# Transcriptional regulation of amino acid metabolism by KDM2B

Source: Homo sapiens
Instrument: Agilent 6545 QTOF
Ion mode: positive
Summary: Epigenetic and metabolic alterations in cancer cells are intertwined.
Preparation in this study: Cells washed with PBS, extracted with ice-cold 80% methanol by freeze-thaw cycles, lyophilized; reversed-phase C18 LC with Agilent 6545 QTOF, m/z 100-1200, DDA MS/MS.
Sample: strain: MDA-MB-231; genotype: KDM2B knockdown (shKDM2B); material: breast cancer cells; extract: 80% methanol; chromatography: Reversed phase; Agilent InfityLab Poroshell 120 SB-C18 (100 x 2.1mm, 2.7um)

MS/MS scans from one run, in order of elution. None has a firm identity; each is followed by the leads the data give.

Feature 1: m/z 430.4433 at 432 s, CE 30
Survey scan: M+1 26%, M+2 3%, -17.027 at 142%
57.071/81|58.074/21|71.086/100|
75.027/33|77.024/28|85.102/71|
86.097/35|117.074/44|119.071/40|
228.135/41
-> By mass alone: 119.071 C5H11O3+, 86.097 C5H12N+, 85.102 C6H13+, 77.024 C2H5O3+, 57.071 C4H9+. Often a marker: 86.097 (leucine or isoleucine immonium); isomers are possible. No confident formula. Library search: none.

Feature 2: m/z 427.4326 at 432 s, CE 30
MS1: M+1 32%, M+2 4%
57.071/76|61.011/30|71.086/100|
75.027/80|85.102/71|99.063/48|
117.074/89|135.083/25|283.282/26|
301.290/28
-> By mass alone: 85.102 C6H13+, 57.071 C4H9+. No confident formula. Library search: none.

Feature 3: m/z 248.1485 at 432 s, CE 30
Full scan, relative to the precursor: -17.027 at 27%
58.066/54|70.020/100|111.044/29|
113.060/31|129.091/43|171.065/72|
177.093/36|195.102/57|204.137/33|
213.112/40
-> Tentative composition C11H22NO5+. This scan alone may not settle the call.

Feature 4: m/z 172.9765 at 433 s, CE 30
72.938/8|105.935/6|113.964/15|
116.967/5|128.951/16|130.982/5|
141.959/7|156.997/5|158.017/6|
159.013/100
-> Likely inorganic or metal-containing ion. (p = 0.80)

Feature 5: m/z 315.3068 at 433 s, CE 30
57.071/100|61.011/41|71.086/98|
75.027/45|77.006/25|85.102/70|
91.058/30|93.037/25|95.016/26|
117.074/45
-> By mass alone: 85.102 C6H13+, 71.086 C5H11+. No confident formula. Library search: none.

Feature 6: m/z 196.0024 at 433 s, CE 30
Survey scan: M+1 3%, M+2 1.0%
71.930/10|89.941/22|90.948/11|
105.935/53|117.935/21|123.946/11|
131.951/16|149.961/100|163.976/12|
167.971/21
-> Likely inorganic or metal-containing ion. (p = 0.80)

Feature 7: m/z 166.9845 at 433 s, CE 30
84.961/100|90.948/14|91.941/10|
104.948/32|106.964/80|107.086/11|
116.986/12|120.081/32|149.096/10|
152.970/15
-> Likely inorganic or metal-containing ion. (p = 0.80)

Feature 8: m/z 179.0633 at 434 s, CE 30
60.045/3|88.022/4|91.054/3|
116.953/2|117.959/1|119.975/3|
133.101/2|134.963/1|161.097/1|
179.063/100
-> Likely inorganic or metal-containing ion. This scan alone may not settle the call. (p = 0.78)

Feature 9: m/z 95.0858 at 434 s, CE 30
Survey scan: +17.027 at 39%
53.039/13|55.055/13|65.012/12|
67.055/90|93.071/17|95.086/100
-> Neutral losses: C2H4 to 67.055, C3H6 to 53.039. No confident formula. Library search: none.

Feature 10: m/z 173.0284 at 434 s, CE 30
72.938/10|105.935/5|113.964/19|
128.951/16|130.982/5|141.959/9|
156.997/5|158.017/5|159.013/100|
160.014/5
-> Likely inorganic or metal-containing ion. (p = 0.80)

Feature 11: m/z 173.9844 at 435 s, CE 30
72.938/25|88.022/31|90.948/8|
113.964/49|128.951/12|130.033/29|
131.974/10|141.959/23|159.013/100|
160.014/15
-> Likely inorganic or metal-containing ion. (p = 0.80)

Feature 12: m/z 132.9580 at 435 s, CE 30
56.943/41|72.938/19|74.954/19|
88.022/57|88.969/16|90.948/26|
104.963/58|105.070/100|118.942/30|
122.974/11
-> Likely inorganic or metal-containing ion. This scan alone may not settle the call. (p = 0.78) The spectrum may be mixed.

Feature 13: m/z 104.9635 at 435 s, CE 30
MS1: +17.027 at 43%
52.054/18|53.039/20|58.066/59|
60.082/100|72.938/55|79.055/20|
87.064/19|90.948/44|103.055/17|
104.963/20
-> Probably not a sample metabolite as such: iron adduct ion, FeCH5O2+. (p = 0.97)

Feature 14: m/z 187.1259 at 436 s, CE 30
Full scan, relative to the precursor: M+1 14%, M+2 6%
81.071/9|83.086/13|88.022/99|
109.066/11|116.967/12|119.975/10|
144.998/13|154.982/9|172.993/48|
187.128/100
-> Ion C9H19N2S+, likely [M+H]+ of C9H18N2S; structure open. (p = 0.73).
Annotated peaks: 81.071: C6H9+; 83.086: C6H11+; 88.022: C3H6NS+ (loss of C6H13N); 187.128: C9H19N2S+ precursor
Chance of each structure for C9H18N2S [M+H]+: 3-cyclohexyl-1,1-dimethylthiourea, CN(C)C(=S)NC1CCCCC1: 0.45; none of these: 0.55

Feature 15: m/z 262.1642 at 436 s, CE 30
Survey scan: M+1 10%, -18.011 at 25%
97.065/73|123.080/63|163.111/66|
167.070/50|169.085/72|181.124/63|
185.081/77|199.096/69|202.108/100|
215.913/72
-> Tentative composition C12H24NO5+. (p = 0.61).
Annotated peaks: 97.065: C6H9O+; 123.080: C8H11O+; 167.070: C9H11O3+ (loss of C3H13NO2); 181.124: C11H17O2+ (loss of CH7NO3); 185.081: C9H13O4+ (loss of C3H11NO); 202.108: C9H16NO4+ (loss of C3H8O)
Chance of each structure for C12H20O5 [M+NH4]+: CCCC1OC(=O)C(O)CCC=CC(O)C1O: 0.25; CC(C)C1OC(=O)CCC(O)C=CC(O)C1O: 0.04; none of these: 0.71
